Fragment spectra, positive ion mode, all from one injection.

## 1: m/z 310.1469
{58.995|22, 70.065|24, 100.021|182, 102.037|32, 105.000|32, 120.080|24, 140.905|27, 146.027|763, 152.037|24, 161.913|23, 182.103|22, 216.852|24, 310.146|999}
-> Ion formula probably C16H24NO3S+. A better scan would help confirm this. Retention 2.0 min.
Candidates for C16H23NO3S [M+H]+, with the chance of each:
  CCC(C)(C)c1ccc(OCC2NC(C(=O)O)CS2)cc1 0.14
  Cc1ccc(C(C)(C)C)c(OCC2NC(C(=O)O)CS2)c1 0.03
  not listed 0.83
Fragment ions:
  100.021 C4H6NS+
  102.037 C4H8NS+
  105.000 C3H5O2S+
  146.027 C5H8NO2S+
  310.146 C16H24NO3S+ precursor

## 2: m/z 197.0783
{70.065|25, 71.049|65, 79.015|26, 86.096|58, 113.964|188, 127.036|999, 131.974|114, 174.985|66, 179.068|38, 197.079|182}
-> Ion formula probably C8H14NaO4+. Retention 2.1 min.
Candidates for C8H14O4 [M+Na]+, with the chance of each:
  2-methylpropanoyl 2-methylpropaneperoxoate, CC(C)C(=O)OOC(=O)C(C)C 0.07
  butanoyl butaneperoxoate, CCCC(=O)OOC(=O)CCC 0.06
  2-methylpropanoyl butaneperoxoate, CCCC(=O)OOC(=O)C(C)C 0.03
  not listed 0.84
Fragment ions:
  71.049 C4H7O+
  127.036 C4H8NaO3+ loss of C4H6O
  197.079 C8H14NaO4+ precursor

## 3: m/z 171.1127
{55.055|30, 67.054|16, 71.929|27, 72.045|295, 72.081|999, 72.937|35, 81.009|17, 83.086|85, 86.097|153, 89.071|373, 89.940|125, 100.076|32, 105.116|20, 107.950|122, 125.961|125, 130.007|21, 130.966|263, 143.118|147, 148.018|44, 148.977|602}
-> Likely formula C8H14N2O2 ([M+H]+, ion C8H15N2O2+). Retention 2.2 min.
Candidates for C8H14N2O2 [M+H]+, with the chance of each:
  2-methyl-5-propan-2-yl-2,5-dihydropyrazine-3,6-diol, CC1N=C(O)C(C(C)C)N=C1O 0.09
  3-(2-methylpropyl)piperazine-2,5-dione, CC(C)CC1NC(=O)CNC1=O 0.04
  not listed 0.87
Fragment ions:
  72.045 C3H6NO+ loss of C5H9NO
  72.081 C4H10N+ loss of C4H5NO2
  83.086 C6H11+ loss of C2H4N2O2
  86.097 C5H12N+ loss of C3H3NO2
  89.071 C3H9N2O+ loss of C5H6O
  143.118 C7H15N2O+ loss of CO

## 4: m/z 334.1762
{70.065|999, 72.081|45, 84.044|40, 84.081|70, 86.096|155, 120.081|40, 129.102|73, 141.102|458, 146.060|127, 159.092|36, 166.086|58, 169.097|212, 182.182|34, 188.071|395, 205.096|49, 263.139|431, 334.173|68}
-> [M+H]+ of C17H23N3O4; probably Ala-Pro-Phe, CC(N)C(=O)N1CCCC1C(=O)NC(Cc1ccccc1)C(=O)O or a near isomer. Class: Polypeptides. Retention 2.2 min.
Candidates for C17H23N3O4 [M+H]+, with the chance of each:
  Ala-Pro-Phe, CC(N)C(=O)N1CCCC1C(=O)NC(Cc1ccccc1)C(=O)O 0.75
  not listed 0.25
Fragment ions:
  70.065 C4H8N+
  72.081 C4H10N+
  84.044 C4H6NO+
  84.081 C5H10N+
  86.096 C5H12N+
  120.081 C8H10N+
  129.102 C6H13N2O+
  141.102 C7H13N2O+
  146.060 C9H8NO+
  166.086 C9H12NO2+
  169.097 C8H13N2O2+
  188.071 C11H10NO2+
  205.096 C11H13N2O2+
  263.139 C14H19N2O3+ loss of C3H5NO
  334.173 C17H24N3O4+ precursor

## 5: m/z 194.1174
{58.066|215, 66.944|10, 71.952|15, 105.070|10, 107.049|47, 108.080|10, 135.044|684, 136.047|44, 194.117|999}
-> Tentatively (4-carboxyphenyl)methyl-trimethylazanium, C[N+](C)(C)Cc1ccc(C(=O)O)cc1 (C11H16NO2, [M]+). Retention 1.8 min.
Candidates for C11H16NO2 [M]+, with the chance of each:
  (4-carboxyphenyl)methyl-trimethylazanium, C[N+](C)(C)Cc1ccc(C(=O)O)cc1 0.58
  (3-carboxyphenyl)methyl-trimethylazanium, C[N+](C)(C)Cc1cccc(C(=O)O)c1 0.06
  not listed 0.36
Fragment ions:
  58.066 C3H8N+
  107.049 C7H7O+ loss of C4H9NO
  135.044 C8H7O2+ loss of C3H9N
  194.117 C11H16NO2+ precursor

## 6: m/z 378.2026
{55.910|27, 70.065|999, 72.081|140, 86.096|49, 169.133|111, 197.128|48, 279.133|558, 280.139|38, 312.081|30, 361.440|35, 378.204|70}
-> Tentatively Val-Pro-Tyr, CC(C)C(N)C(=O)N1CCCC1C(=O)NC(Cc1ccc(O)cc1)C(=O)O or a related isomer (C19H27N3O5, [M+H]+). Class: Carboxylic acids and derivatives. Retention 1.9 min.
Candidates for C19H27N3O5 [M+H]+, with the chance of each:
  Val-Pro-Tyr, CC(C)C(N)C(=O)N1CCCC1C(=O)NC(Cc1ccc(O)cc1)C(=O)O 0.68
  not listed 0.32
Fragment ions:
  70.065 C4H8N+
  72.081 C4H10N+
  86.096 C5H12N+
  169.133 C9H17N2O+
  197.128 C10H17N2O2+
  279.133 C14H19N2O4+ loss of C5H9NO
  378.204 C19H28N3O5+ precursor

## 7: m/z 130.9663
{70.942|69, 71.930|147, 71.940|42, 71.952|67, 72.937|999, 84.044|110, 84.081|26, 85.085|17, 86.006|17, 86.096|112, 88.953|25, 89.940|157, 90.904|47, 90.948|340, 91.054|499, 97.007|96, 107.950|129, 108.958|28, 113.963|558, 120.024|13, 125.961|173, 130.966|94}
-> Likely inorganic or metal-containing ion. Retention 2.0 min.

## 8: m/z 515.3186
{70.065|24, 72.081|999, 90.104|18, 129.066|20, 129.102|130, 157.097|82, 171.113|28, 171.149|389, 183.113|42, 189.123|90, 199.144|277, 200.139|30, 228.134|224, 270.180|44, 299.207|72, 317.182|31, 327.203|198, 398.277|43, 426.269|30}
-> Likely formula C23H42N6O7 ([M+H]+, ion C23H43N6O7+). Class: Carboxylic acids and derivatives. Retention 2.0 min.
Candidates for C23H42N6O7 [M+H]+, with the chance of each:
  CC(NC(=O)C(NC(=O)C(C)NC(=O)CNC(=O)C(NC(=O)C(N)C(C)C)C(C)C)C(C)C)C(=O)O (in silico) 0.13
  not listed 0.87
Fragment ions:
  72.081 C4H10N+
  129.102 C6H13N2O+
  157.097 C7H13N2O2+
  171.149 C9H19N2O+
  183.113 C9H15N2O2+
  189.123 C8H17N2O3+
  199.144 C10H19N2O2+
  228.134 C10H18N3O3+
  299.207 C14H27N4O3+
  398.277 C19H36N5O4+

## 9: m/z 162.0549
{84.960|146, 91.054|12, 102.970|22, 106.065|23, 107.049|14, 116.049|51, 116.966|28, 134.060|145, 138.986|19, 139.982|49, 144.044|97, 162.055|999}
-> Ion formula probably C9H8NO2+. Retention 1.8 min.
Candidates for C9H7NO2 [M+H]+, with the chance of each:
  quinoline-2,6-diol, Oc1ccc2nc(O)ccc2c1 0.06
  Quinoline-4,8-diol, Oc1ccnc2c(O)cccc12 0.04
  2,8-Quinolinediol, O=c1ccc2cccc(O)c2[nH]1 0.04
  2,4-Quinolinediol, Oc1cc(O)c2ccccc2n1 0.04
  not listed 0.82
Fragment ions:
  91.054 C7H7+ loss of C2HNO2
  106.065 C7H8N+ loss of C2O2
  107.049 C7H7O+ loss of C2HNO
  116.049 C8H6N+ loss of CH2O2
  134.060 C8H8NO+ loss of CO
  144.044 C9H6NO+ loss of H2O
  162.055 C9H8NO2+ precursor

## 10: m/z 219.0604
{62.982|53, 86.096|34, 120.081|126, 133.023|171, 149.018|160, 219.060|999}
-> No formula scored well. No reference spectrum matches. Retention 2.2 min.

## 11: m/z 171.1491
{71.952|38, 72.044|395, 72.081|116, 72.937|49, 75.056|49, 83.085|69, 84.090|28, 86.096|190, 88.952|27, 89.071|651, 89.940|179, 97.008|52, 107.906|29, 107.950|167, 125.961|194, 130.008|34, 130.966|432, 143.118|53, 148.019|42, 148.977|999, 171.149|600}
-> Ion formula probably C9H19N2O+. Retention 1.9 min.

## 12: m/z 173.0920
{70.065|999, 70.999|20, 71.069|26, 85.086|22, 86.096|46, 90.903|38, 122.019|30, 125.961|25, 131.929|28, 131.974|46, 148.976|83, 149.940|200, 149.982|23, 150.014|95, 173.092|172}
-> Composition C7H13N2O3+; not identified further. Class: Carboxylic acids and derivatives. A better scan would help confirm this. Retention 2.0 min.
Fragment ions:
  70.065 C4H8N+
  86.096 C5H12N+ loss of C2HNO3
  173.092 C7H13N2O3+ precursor

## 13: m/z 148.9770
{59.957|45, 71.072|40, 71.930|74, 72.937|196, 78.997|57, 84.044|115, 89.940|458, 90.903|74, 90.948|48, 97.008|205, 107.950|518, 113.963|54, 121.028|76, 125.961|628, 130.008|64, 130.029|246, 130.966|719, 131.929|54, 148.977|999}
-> Likely inorganic or metal-containing ion. Retention 1.9 min.

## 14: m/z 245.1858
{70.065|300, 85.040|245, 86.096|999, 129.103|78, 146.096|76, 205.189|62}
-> Likely formula C12H24N2O3 ([M+H]+, ion C12H25N2O3+). Class: Carboxylic acids and derivatives. Retention 2.0 min.
Candidates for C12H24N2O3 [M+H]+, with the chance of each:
  H-Leu-Ile-OH, CCC(C)C(NC(=O)C(N)CC(C)C)C(=O)O 0.22
  H-Ile-Leu-OH, CCC(C)C(N)C(=O)NC(CC(C)C)C(=O)O 0.07
  Leucylleucine, CC(C)CC(N)C(=O)NC(CC(C)C)C(=O)O 0.04
  not listed 0.67
Fragment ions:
  70.065 C4H8N+
  85.040 C3H5N2O+
  86.096 C5H12N+
  146.096 C10H12N+ loss of C2H13NO3

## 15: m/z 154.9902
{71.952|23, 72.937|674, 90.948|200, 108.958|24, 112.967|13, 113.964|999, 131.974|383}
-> Likely inorganic or metal-containing ion. Retention 2.2 min.

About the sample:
Species: Rattus norvegicus
Instrument: Q Exactive
Method: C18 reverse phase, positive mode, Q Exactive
Extract: 50% MeOH
Material: cecum
Setting: site NY
Project: CMI - SEED - Cecum Metabolomics
Repository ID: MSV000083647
